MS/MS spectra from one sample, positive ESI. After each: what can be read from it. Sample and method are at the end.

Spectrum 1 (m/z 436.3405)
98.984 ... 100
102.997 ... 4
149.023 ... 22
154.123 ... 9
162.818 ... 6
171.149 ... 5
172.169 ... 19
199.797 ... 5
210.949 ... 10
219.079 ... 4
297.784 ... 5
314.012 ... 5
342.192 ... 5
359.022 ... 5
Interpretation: Best ion formula, uncertain: C26H46NO4+. This ion alone may not settle the call. RT 2511 s.

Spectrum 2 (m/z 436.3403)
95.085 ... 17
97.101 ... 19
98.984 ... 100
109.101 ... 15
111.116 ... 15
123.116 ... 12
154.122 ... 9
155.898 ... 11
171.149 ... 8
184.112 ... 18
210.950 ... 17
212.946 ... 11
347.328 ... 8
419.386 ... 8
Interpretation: Best ion formula, uncertain: C26H46NO4+. This ion alone may not settle the call. Some main peaks are unassigned, so the spectrum may be mixed. RT 2504 s.

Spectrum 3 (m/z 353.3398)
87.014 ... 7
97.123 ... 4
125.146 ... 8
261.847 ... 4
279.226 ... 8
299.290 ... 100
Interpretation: Best ion formula, uncertain: C23H45O2+. A better scan would help confirm this. RT 2687 s.

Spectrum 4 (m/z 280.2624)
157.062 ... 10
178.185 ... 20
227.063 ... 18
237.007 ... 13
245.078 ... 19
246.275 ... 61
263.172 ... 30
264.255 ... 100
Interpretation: Best ion formula, uncertain: C18H34NO+. Some main peaks are unassigned, so the spectrum may be mixed. RT 2853 s.

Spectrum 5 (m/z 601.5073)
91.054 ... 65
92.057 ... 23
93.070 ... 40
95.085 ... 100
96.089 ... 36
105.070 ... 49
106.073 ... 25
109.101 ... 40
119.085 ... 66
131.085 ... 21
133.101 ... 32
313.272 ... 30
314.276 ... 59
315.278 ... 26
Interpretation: Small ions: 133.101 C10H13+, 131.085 C10H11+, 119.085 C9H11+, 109.101 C8H13+, 105.070 C8H9+, 95.085 C7H11+, 93.070 C7H9+, 91.054 C7H7+. RT 2665 s.

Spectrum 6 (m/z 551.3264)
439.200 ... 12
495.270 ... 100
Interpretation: Ion formula C34H48O4P+; adduct and structure open. A better scan would help confirm this. RT 2750 s.

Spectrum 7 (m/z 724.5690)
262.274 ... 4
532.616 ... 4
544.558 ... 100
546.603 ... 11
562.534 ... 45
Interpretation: Tentatively the lipid HexCer 36:3;O2 (C42H77NO8, [M+H]+). A better scan would help confirm this. Estimated probability 0.68. RT 2515 s.
Peak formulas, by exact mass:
- 562.534 = C40H68N+ (loss of C2H10O8)

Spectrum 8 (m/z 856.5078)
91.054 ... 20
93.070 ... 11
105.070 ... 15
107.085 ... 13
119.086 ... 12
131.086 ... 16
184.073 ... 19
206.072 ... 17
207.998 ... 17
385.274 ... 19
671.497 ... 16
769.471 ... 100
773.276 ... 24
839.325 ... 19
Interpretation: Best ion formula, uncertain: C48H75NO10P+. Estimated probability 0.56. RT 2506 s.
Peak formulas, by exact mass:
- 385.274 = C25H37O3+
- 184.073 = C5H15NO4P+
- 131.086 = C10H11+
- 119.086 = C9H11+
- 107.085 = C8H11+
- 105.070 = C8H9+
- 93.070 = C7H9+
- 91.054 = C7H7+

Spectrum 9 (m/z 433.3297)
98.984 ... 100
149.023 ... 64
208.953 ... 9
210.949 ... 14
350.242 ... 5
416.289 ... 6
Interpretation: Best ion formula, uncertain: C27H45O4+. Some main peaks are unassigned, so the spectrum may be mixed. RT 2599 s.

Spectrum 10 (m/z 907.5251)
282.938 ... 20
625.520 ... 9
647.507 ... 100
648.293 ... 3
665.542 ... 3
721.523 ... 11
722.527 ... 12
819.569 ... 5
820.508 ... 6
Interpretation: Tentatively the lipid PI 38:5 (C47H81O13P, [M+Na]+). Estimated probability 0.56. RT 2713 s.
Peak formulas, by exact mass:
- 647.507 = C36H71O9+
- 625.520 = C41H69O4+

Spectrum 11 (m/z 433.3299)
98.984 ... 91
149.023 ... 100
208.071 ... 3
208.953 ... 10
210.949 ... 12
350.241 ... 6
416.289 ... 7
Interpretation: Best ion formula, uncertain: C27H45O4+. RT 2535 s.

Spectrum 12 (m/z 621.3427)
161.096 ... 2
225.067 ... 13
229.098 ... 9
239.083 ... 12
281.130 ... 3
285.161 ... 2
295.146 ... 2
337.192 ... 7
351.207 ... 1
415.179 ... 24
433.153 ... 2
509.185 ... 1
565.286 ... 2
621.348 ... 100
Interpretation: Tentative formulas, best first: C34H55O6P2+ (90% of fragment height). RT 2562 s.

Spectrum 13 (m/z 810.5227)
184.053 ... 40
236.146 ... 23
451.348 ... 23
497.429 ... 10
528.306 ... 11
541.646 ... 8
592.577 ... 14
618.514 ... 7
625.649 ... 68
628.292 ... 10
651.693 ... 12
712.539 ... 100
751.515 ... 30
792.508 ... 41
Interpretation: Likely formula C44H76NO10P ([M+H]+, ion C44H77NO10P+). A better scan would help confirm this. Estimated probability 0.88. RT 2851 s.
Peak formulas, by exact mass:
- 751.515 = C42H74NO8P+•

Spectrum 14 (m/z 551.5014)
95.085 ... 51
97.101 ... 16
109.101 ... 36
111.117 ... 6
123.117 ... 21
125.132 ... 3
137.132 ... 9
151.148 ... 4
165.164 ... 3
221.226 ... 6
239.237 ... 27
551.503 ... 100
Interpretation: Ion formula C35H67O4+; adduct and structure open. Class: Glycerolipids. Estimated probability 1.00. RT 2886 s.
Peak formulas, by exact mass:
- 551.503 = C35H67O4+ (precursor)
- 239.237 = C16H31O+
- 221.226 = C16H29+
- 165.164 = C12H21+
- 151.148 = C11H19+
- 137.132 = C10H17+
- 125.132 = C9H17+
- 123.117 = C9H15+
- 111.117 = C8H15+
- 109.101 = C8H13+
- 97.101 = C7H13+
- 95.085 = C7H11+

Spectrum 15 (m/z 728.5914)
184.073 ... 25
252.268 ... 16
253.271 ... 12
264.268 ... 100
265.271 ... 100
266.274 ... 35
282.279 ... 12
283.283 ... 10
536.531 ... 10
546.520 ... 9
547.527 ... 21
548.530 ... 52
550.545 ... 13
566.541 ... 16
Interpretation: Neutral losses: C6H10O5 to 566.541, C6H12O6 to 548.530. RT 2843 s.

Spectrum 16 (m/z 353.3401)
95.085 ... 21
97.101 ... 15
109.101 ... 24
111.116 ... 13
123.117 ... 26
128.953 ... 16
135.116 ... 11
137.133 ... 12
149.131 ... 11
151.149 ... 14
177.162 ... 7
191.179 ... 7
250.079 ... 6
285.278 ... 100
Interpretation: Likely formula C23H44O2 ([M+H]+, ion C23H45O2+). Estimated probability 0.89. RT 2580 s.
Peak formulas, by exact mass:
- 285.278 = C18H37O2+ (loss of C5H8)
- 191.179 = C14H23+ (loss of C9H22O2)
- 151.149 = C11H19+
- 137.133 = C10H17+
- 135.116 = C10H15+
- 123.117 = C9H15+
- 111.116 = C8H15+
- 109.101 = C8H13+
- 97.101 = C7H13+
- 95.085 = C7H11+

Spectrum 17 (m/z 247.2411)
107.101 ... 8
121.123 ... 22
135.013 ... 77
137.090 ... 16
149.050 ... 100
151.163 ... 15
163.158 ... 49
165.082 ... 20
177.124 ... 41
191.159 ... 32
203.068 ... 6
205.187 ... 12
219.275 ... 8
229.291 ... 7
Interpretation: Ion formula C18H31+; adduct and structure open. A better scan would help confirm this. Some main peaks are unassigned, so the spectrum may be mixed. RT 2566 s.

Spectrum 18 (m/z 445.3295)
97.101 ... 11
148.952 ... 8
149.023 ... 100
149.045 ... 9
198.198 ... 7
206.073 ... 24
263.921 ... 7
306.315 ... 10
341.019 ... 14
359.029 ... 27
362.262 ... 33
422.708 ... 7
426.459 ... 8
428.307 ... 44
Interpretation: Small ions: 97.101 C7H13+. RT 2588 s.

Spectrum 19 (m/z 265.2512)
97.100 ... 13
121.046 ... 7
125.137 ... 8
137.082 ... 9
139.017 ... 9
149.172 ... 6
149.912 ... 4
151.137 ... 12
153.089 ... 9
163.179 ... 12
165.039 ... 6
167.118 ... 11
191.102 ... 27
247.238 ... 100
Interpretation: Ion formula C18H33O+; adduct and structure open. A better scan would help confirm this. RT 2702 s.

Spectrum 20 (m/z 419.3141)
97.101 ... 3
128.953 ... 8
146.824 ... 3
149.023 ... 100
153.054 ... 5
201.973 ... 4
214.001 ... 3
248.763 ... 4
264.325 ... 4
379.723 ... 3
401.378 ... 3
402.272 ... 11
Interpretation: Likely formula C26H42O4 ([M+H]+, ion C26H43O4+). Estimated probability 0.74. RT 2508 s.
Peak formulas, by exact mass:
- 153.054 = C8H9O3+
- 149.023 = C8H5O3+
Chance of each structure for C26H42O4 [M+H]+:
- Diisononyl phthalate, CC(C)CCCCCCOC(=O)c1ccccc1C(=O)OCCCCCCC(C)C, p=0.08
- Octyl decyl phthalate, CCCCCCCCCCOC(=O)c1ccccc1C(=O)OCCCCCCCC, p=0.05
- Dinonyl phthalate, CCCCCCCCCOC(=O)c1ccccc1C(=O)OCCCCCCCCC, p=0.03
- none of these, p=0.84

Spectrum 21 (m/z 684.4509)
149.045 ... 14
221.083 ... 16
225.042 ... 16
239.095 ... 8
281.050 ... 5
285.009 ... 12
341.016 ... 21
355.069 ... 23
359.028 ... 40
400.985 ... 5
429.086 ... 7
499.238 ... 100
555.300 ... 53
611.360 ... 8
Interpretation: Likely siloxane background ion. Estimated probability 0.95. RT 2863 s.

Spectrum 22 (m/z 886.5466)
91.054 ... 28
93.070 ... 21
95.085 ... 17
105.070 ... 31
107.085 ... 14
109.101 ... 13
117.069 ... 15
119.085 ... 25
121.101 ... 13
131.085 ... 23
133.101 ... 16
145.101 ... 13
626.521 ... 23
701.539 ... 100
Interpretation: Small ions: 145.101 C11H13+, 133.101 C10H13+, 131.085 C10H11+, 121.101 C9H13+, 119.085 C9H11+, 117.069 C9H9+, 109.101 C8H13+, 107.085 C8H11+, 105.070 C8H9+, 95.085 C7H11+, 93.070 C7H9+, 91.054 C7H7+. RT 2711 s.

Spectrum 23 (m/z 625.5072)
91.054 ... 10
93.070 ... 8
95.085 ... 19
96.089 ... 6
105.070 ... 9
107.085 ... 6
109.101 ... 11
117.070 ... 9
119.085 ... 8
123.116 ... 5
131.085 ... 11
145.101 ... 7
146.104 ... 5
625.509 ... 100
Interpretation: Small ions: 145.101 C11H13+, 131.085 C10H11+, 123.116 C9H15+, 119.085 C9H11+, 117.070 C9H9+, 109.101 C8H13+, 107.085 C8H11+, 105.070 C8H9+, 95.085 C7H11+, 93.070 C7H9+, 91.054 C7H7+. RT 2585 s.

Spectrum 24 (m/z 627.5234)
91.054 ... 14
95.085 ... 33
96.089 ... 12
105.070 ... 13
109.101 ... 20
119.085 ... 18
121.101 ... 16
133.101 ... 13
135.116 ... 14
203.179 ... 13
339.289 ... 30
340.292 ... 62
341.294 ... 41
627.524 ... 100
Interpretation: Small ions: 135.116 C10H15+, 133.101 C10H13+, 121.101 C9H13+, 119.085 C9H11+, 109.101 C8H13+, 105.070 C8H9+, 95.085 C7H11+, 91.054 C7H7+. RT 2720 s.

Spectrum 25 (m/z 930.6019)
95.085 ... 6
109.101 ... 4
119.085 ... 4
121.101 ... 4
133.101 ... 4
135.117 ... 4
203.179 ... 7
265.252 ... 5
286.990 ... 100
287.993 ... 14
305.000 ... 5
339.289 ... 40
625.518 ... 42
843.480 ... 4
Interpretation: Tentatively the lipid PI 40:5 (C49H85O13P, [M+NH4]+). Estimated probability 0.53. RT 2723 s.
Peak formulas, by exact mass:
- 339.289 = C21H39O3+
- 265.252 = C18H33O+
- 203.179 = C15H23+
- 133.101 = C10H13+
- 121.101 = C9H13+
- 119.085 = C9H11+
- 95.085 = C7H11+

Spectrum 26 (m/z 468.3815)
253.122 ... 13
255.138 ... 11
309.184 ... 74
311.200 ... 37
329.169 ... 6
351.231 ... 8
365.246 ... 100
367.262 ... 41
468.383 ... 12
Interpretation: Tentative formulas, best first: C31H50NO2+ (39% of fragment height). RT 2597 s.

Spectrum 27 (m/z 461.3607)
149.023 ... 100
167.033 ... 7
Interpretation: Likely formula C29H48O4 ([M+H]+, ion C29H49O4+). Estimated probability 0.89. RT 2788 s.
Peak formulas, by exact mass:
- 167.033 = C8H7O4+
- 149.023 = C8H5O3+
Chance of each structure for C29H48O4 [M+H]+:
- 1-O-decyl 2-O-undecyl benzene-1,2-dicarboxylate, CCCCCCCCCCCOC(=O)c1ccccc1C(=O)OCCCCCCCCCC, p=0.16
- 2-henicosoxycarbonylbenzoic acid, CCCCCCCCCCCCCCCCCCCCCOC(=O)c1ccccc1C(=O)O, p=0.10
- 2-O-heptan-2-yl 1-O-tetradecyl benzene-1,2-dicarboxylate, CCCCCCCCCCCCCCOC(=O)c1ccccc1C(=O)OC(C)CCCCC, p=0.03
- none of these, p=0.71

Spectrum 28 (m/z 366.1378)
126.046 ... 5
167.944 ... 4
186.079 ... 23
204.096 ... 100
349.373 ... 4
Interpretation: Ion formula C14H24NO10+; adduct and structure open. A better scan would help confirm this. Some main peaks are unassigned, so the spectrum may be mixed. RT 2765 s.

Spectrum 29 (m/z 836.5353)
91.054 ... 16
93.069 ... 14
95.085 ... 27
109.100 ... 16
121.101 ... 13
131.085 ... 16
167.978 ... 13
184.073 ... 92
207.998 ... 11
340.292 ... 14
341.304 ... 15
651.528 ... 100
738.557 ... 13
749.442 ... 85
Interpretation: Neutral losses: H3PO4 to 738.557. Small ions: 131.085 C10H11+, 121.101 C9H13+, 109.100 C8H13+, 95.085 C7H11+, 93.069 C7H9+, 91.054 C7H7+. RT 2824 s.

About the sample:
Organism or sample type: Mus musculus
Mass spectrometer: LTQ Orbitrap Velos
Treatment: mock (PBS)
Extract: MPLEx chloroform/methanol, lipid phase
Strain: C57BL/6J
Method: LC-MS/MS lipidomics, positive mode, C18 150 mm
Time: 4 days
Material: brain cortex
Project: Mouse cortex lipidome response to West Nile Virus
Keywords: omics, lipidomics, WNV
